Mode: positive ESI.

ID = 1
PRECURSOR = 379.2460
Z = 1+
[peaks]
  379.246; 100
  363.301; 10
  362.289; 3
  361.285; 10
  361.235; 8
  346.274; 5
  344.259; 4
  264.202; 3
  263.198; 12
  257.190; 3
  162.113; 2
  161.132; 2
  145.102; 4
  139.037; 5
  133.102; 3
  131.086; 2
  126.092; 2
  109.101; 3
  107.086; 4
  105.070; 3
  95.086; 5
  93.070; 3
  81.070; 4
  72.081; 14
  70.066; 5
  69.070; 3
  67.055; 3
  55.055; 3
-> Precursor loses H2O to 361.235. Fragments with one fitting formula: 145.102 C11H13+, 133.102 C10H13+, 107.086 C8H11+, 95.086 C7H11+, 93.070 C7H9+, 81.070 C6H9+, 72.081 C4H10N+, 70.066 C4H8N+. Possible markers: 70.066 (proline immonium). Formula: undetermined. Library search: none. RT = 4.0 min

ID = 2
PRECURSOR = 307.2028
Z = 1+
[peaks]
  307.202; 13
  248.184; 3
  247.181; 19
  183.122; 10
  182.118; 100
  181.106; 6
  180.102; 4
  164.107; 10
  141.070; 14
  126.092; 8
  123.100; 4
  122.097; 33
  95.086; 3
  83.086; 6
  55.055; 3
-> Precursor loses C2H4O2 to 247.181. Best ion formula, uncertain: C17H27N2O3+. This scan alone may not settle the call. RT = 4.0 min

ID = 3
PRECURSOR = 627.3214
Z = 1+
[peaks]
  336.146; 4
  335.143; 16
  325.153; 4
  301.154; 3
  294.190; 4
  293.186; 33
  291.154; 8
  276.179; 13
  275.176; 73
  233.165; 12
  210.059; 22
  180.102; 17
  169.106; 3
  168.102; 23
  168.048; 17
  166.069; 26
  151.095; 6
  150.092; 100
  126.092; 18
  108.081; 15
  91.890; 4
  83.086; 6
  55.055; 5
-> Best ion formula, uncertain: C33H47N4O6S+. RT = 4.0 min

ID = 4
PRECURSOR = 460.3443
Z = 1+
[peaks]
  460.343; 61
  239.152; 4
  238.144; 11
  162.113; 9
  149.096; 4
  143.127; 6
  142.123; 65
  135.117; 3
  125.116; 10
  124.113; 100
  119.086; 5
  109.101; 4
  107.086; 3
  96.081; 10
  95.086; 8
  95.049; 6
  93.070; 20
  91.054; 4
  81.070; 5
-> Best ion formula, uncertain: C28H46NO4+. This scan alone may not settle the call. RT = 4.1 min

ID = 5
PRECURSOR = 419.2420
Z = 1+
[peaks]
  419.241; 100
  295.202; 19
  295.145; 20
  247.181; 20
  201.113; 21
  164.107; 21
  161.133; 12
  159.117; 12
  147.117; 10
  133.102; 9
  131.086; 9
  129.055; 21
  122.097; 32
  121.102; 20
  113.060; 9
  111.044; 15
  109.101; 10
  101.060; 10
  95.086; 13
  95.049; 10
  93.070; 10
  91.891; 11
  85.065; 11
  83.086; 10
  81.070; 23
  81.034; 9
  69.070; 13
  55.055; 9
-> Fragments with one fitting formula: 164.107 C10H14NO+, 129.055 C6H9O3+, 122.097 C8H12N+, 121.102 C9H13+, 111.044 C6H7O2+, 95.086 C7H11+, 81.070 C6H9+, 69.070 C5H9+. Formula: undetermined. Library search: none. RT = 4.1 min

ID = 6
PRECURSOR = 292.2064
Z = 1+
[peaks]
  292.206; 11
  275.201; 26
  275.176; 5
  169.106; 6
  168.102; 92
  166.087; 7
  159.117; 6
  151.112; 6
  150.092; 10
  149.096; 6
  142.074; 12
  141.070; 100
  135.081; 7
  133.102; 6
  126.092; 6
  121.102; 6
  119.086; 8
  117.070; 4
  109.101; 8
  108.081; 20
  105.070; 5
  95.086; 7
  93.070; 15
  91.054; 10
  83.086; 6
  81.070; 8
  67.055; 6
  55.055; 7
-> Peaks explained: 141.070 C11H9+, 108.081 C7H10N+, 93.070 C7H9+. Tentatively Terbinafine, CN(CC=CC#CC(C)(C)C)Cc1cccc2ccccc12 (C21H25N, [M+H]+). Class: Naphthalenes. RT = 4.1 min.
Chance of each structure for C21H25N [M+H]+: 0.56 Terbinafine, CN(CC=CC#CC(C)(C)C)Cc1cccc2ccccc12 | 0.05 CN(CC=CC#CC(C)(C)C)Cc1ccc2ccccc2c1 | 0.39 something else

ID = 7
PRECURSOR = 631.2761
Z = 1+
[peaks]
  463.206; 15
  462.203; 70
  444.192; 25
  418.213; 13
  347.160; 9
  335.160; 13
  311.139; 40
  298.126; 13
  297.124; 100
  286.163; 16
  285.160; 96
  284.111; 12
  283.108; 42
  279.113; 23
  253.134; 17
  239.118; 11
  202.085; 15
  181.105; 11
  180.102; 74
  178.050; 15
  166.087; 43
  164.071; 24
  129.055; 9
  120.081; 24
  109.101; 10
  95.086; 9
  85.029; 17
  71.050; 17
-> Fragments with one fitting formula: 129.055 C6H9O3+, 120.081 C8H10N+, 109.101 C8H13+, 95.086 C7H11+, 85.029 C4H5O2+, 71.050 C4H7O+. Possible markers: 120.081 (phenylalanine immonium). Formula: undetermined. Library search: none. RT = 4.2 min

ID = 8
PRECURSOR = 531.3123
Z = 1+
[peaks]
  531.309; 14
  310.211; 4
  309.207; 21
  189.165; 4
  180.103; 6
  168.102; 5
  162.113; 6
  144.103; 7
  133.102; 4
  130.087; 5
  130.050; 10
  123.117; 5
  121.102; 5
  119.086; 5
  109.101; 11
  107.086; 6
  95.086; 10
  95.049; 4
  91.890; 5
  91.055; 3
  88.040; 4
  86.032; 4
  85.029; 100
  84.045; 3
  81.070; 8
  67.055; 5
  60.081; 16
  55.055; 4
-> Fragments with one fitting formula: 144.103 C7H14NO2+, 130.050 C5H8NO3+, 109.101 C8H13+, 107.086 C8H11+, 95.086 C7H11+, 85.029 C4H5O2+, 81.070 C6H9+, 60.081 C3H10N+. Possible markers: 85.029 (the acylcarnitine marker). Formula: undetermined. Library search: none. RT = 4.2 min

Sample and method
Organism: Homo sapiens
MS platform: Q Exactive
Preparation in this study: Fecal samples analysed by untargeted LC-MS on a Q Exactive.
Clinical group: inflammatory bowel disease
Material: feces
Data set: IBD Stool Samples Metabolomics
Tags: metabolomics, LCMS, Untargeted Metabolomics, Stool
